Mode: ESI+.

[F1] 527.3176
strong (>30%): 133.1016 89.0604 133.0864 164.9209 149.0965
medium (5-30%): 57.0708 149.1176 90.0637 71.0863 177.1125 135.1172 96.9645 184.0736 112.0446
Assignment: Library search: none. Formula: undetermined. Small ions: 149.1176 C7H17O3+, 149.0965 C10H13O+, 135.1172 C10H15+, 133.1016 C10H13+, 133.0864 C6H13O3+, 89.0604 C4H9O2+. Observed at 3.2 min. CE 27.5.

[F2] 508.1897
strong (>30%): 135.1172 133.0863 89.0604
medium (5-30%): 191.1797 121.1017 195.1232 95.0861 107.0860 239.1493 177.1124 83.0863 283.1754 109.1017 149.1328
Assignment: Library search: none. Formula: undetermined. Small ions: 149.1328 C11H17+, 135.1172 C10H15+, 133.0863 C6H13O3+, 121.1017 C9H13+, 109.1017 C8H13+, 107.0860 C8H11+, 95.0861 C7H11+, 89.0604 C4H9O2+, 83.0863 C6H11+. The spectrum may be mixed. Observed at 3.2 min. CE 27.5.

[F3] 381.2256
strong (>30%): 299.2221 [C17H31O4+ (C2H3NaO2 lost)] 381.2253 [C19H34NaO6+ (precursor)] 65.9830 159.0769 321.2036
medium (5-30%): 181.0477 [C7H10NaO4+] 96.9648 95.0863 [C7H11+] 65.9810 164.9209 83.0864 [C6H11+] 159.0658 [C7H11O4+] 183.1748 [C12H23O+ (C7H11NaO5 lost)] 69.0706 [C5H9+]
Assignment: Best ion formula, uncertain: C19H34NaO6+. Observed at 3.4 min. CE 27.5.

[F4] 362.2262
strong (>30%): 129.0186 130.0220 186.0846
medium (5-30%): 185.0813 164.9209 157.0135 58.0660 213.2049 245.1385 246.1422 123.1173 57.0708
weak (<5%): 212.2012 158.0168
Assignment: Likely Tributyl citrate, CCCCOC(=O)CC(O)(CC(=O)OCCCC)C(=O)OCCCC (C18H32O7, [M+H]+). Class: Carboxylic acids and derivatives. The selected precursor is its M+1 isotope peak. Observed at 3.4 min. CE 27.5.

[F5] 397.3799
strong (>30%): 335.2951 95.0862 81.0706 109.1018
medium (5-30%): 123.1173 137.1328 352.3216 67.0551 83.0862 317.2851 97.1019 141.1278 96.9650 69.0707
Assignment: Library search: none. Tentative formulas, best first: C24H49N2O2+, score 0.60. Top candidate: [M+H]+ of C24H48N2O2. If C24H49N2O2+: peaks explained: 352.3216 C22H42NO2+, 141.1278 C9H17O+, 137.1328 C10H17+, 123.1173 C9H15+, 109.1018 C8H13+, 97.1019 C7H13+, 95.0862 C7H11+, 83.0862 C6H11+, 81.0706 C6H9+, 69.0707 C5H9+, 67.0551 C5H7+. Neutral losses: C2H7N to 352.3216. Observed at 3.4 min. CE 27.5.

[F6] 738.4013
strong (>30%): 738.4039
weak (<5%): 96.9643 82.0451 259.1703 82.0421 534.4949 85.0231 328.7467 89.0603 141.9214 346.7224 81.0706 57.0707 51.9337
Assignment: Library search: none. Formula: undetermined. Small ions: 89.0603 C4H9O2+, 81.0706 C6H9+. Observed at 3.5 min. CE 27.5.

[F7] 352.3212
strong (>30%): 95.0861 [C7H11+] 81.0706 [C6H9+] 335.2949 [C22H39O2+ (NH3 lost)] 109.1017 [C8H13+] 67.0550 [C5H7+] 123.1172 [C9H15+]
medium (5-30%): 83.0862 [C6H11+] 69.0707 [C5H9+] 97.1017 [C7H13+] 317.2845 [C22H37O+ (H2O + NH3 lost)] 121.1016 [C9H13+] 135.1171 [C10H15+] 137.1328 [C10H17+] 307.3001 [C21H39O+ (CH3NO lost)]
Assignment: A weak lead: FA 22:3, C22H38O2, [M+NH4]+. Observed at 3.5 min. CE 27.5.

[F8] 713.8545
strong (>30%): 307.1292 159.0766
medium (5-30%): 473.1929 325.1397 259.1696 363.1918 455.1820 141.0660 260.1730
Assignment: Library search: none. Formula: undetermined. Small ions: 159.0766 C6H11N2O3+, 141.0660 C6H9N2O2+. The spectrum may be mixed. Observed at 3.5 min. CE 27.5.

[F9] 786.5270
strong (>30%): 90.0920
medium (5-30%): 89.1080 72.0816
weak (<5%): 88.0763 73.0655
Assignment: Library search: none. Formula: undetermined. Small ions: 90.0920 C4H12NO+, 89.1080 C4H13N2+. Observed at 3.5 min. CE 27.5.

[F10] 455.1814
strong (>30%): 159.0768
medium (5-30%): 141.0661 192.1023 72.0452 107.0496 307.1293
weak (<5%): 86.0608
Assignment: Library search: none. Formula: undetermined. Small ions: 159.0768 C6H11N2O3+, 141.0661 C6H9N2O2+, 107.0496 C7H7O+. Observed at 3.5 min. CE 27.5.

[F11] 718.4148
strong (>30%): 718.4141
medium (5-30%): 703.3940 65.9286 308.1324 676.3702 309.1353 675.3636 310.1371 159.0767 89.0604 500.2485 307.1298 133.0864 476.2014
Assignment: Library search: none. Formula: undetermined. Small ions: 159.0767 C6H11N2O3+, 133.0864 C6H13O3+, 89.0604 C4H9O2+. Observed at 3.6 min. CE 27.5.

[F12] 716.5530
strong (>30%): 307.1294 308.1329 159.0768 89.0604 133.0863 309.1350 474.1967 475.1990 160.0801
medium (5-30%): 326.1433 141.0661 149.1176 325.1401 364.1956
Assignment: Best ion formula, uncertain: C36H78NO12+. The call may need more than this one scan. The spectrum may be mixed. Observed at 3.7 min. CE 27.5.

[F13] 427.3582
strong (>30%): 165.0914 [C10H13O2+]
medium (5-30%): 69.0707 [C5H9+] 83.0862 [C6H11+] 205.1227 [C13H17O2+] 191.1070 [C12H15O2+] 149.0964 [C10H13O+] 97.1018 [C7H13+] 177.0914 [C11H13O2+] 203.1071 [C13H15O2+] 163.1120 [C11H15O+] 81.0706 [C6H9+] 57.0708 [C4H9+] 95.0861 [C7H11+]
weak (<5%): 111.1174 [C8H15+]
Assignment: Ion C29H47O2+, likely [M+H]+ of C29H46O2; structure open. Class: Prenol lipids. Observed at 3.7 min. CE 27.5.
Possible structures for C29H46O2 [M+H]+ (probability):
  CC(C)=CCCC(C)=CCCC(C)CCCC1(C)CCc2c(C)c(O)c(C)c(C)c2O1 (0.49)
  not listed (0.51)

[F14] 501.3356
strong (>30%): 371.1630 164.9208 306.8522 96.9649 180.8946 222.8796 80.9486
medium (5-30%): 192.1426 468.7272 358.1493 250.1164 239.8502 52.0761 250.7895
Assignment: Composition C29H50KO4+; not identified further. This ion alone may not settle the call. Some main peaks are unassigned, so the spectrum may be mixed. Observed at 3.7 min. CE 27.5.

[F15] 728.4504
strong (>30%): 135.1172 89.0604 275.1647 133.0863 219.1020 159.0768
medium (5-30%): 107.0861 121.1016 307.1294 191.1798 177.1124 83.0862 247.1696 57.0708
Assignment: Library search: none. Tentative formulas, best first: C40H62N3O9+, score 0.14. Small ions: 159.0768 C6H11N2O3+, 135.1172 C10H15+, 133.0863 C6H13O3+, 121.1016 C9H13+, 107.0861 C8H11+, 89.0604 C4H9O2+, 83.0862 C6H11+. The spectrum may be mixed. Observed at 3.8 min. CE 27.5.

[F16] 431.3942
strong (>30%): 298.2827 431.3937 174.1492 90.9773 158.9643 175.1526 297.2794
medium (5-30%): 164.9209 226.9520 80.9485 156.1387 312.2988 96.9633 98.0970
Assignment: Composition C25H52NO4+; not identified further. The selected precursor is its M+1 isotope peak. Observed at 3.8 min. CE 27.5.

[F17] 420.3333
strong (>30%): 135.1172 [C10H15+] 195.1233 [C8H19O5+] 89.0604 133.0863 80.9486 164.9209
medium (5-30%): 171.1383 [C10H19O2+] 123.1173 [C9H15+] 95.0862 [C7H11+] 202.1079 [C9H16NO4+] 90.9773 109.1018 [C8H13+] 216.1239 [C10H18NO4+] 153.1279 [C10H17O+]
Assignment: Best ion formula, uncertain: C22H46NO6+. Observed at 4.0 min. CE 27.5.

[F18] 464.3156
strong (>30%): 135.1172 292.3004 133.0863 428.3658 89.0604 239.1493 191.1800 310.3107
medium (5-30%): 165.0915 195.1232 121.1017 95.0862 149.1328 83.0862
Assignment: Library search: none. Tentative formulas, best first: C23H47NO6P+, score 0.66. Top candidate: [M+H]+ of C23H46NO6P. If C23H47NO6P+: assigned ions: 310.3107 C20H40NO+, 292.3004 C20H38N+, 191.1800 C14H23+, 165.0915 C10H13O2+, 149.1328 C11H17+, 135.1172 C10H15+, 121.1017 C9H13+, 95.0862 C7H11+, 83.0862 C6H11+. The spectrum may be mixed. Observed at 4.0 min. CE 27.5.

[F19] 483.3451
strong (>30%): 483.3453 [C29H48NaO4+ (precursor)] 104.1077 89.0605
medium (5-30%): 133.0863 135.1171 [C10H15+] 149.1175 [C7H17O3+] 357.1475 57.0707 [C4H9+] 105.1109 96.9621 220.9348 96.9654
weak (<5%): 184.0739 [C9H12O4+•] 134.0896
Assignment: Best ion formula, uncertain: C29H48NaO4+. The call may need more than this one scan. Observed at 4.1 min. CE 27.5.

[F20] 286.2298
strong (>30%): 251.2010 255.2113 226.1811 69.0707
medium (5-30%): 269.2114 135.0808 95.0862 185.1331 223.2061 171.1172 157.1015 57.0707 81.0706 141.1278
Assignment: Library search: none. Formula: undetermined. Small ions: 171.1172 C13H15+, 157.1015 C12H13+, 95.0862 C7H11+, 81.0706 C6H9+. Observed at 4.1 min. CE 27.5.

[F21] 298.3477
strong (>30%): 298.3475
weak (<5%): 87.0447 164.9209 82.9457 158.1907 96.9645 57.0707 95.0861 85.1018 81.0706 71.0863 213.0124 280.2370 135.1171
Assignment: Best ion formula, uncertain: C20H44N+. Observed at 4.2 min. CE 27.5.

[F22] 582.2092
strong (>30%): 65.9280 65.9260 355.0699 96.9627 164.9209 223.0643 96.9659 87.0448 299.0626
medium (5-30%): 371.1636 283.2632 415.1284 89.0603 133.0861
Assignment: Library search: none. Formula: undetermined. Small ions: 133.0861 C6H13O3+, 89.0603 C4H9O2+, 87.0448 C4H7O2+. Observed at 4.3 min. CE 27.5.

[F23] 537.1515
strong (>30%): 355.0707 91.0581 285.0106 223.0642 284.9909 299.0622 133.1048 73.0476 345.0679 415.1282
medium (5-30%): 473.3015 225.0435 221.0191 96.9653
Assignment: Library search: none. Formula: undetermined. Observed at 4.3 min. CE 27.5.

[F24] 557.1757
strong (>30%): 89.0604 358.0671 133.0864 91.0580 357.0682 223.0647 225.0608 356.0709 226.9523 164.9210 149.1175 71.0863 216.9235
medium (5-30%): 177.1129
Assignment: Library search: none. Formula: undetermined. Small ions: 149.1175 C7H17O3+, 133.0864 C6H13O3+, 89.0604 C4H9O2+. Observed at 4.4 min. CE 27.5.

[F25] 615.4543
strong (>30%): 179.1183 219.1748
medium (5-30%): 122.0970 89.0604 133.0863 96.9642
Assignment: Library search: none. Tentative formulas, best first: C40H59N2O3+, score 0.25. Small ions: 133.0863 C6H13O3+, 122.0970 C8H12N+, 89.0604 C4H9O2+. Observed at 4.4 min. CE 27.5.

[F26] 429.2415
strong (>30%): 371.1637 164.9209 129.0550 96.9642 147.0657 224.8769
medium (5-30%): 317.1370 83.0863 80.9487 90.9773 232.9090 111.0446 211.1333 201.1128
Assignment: Reads as magnesium adduct ion (MgC14H37N4O9+). Observed at 4.5 min. CE 27.5.

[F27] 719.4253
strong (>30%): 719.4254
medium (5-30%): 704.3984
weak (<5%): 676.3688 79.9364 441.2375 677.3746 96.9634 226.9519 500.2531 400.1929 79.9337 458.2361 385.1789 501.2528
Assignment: Best ion formula, uncertain: C40H60N2NaO8+. This ion alone may not settle the call. Observed at 4.5 min. CE 27.5.

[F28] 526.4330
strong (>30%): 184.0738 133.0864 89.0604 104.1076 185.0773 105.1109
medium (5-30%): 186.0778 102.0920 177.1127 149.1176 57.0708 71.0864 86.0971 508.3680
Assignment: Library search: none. Formula: undetermined. Small ions: 149.1176 C7H17O3+, 133.0864 C6H13O3+, 104.1076 C5H14NO+, 102.0920 C5H12NO+, 89.0604 C4H9O2+, 86.0971 C5H12N+. Observed at 4.5 min. CE 27.5.

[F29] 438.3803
strong (>30%): 89.0604 133.0864 239.1493 [C10H23O6+ (C13H29N lost)]
medium (5-30%): 57.0708 [C4H9+] 177.1128 71.0864 [C5H11+] 149.1177 [C7H17O3+] 80.9487 107.0708 [C4H11O3+] 149.0236 90.9773 150.0270 107.9674 216.9229
Assignment: Ion C23H52NO6+, likely [M+NH4]+ of C23H48O6; structure open. Class: Organooxygen compounds. Observed at 4.6 min. CE 27.5.
Possible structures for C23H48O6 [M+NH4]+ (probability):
  2-[2-[2-[2-(2-tridecoxyethoxy)ethoxy]ethoxy]ethoxy]ethanol, CCCCCCCCCCCCCOCCOCCOCCOCCOCCO (0.13)
  CCCCCCCCCCCC(C)OCCOCCOCCOCCOCCO (in silico) (0.08)
  CCCCCCCC(CCCCC)OCCOCCOCCOCCOCCO (0.03)
  not listed (0.76)

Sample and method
Organism: Homo sapiens
MS platform: Thermo Q Exactive Orbitrap
Extract: acetonitrile phase (polar lipids)
Clinical group: healthy
Material: adipose tissue
This injection: chromatography: Reversed phase; Thermo Accucore C18 (150 x 2.1mm,2.6um); extraction phase: ACN; sample source: Abdominal WAT
Title: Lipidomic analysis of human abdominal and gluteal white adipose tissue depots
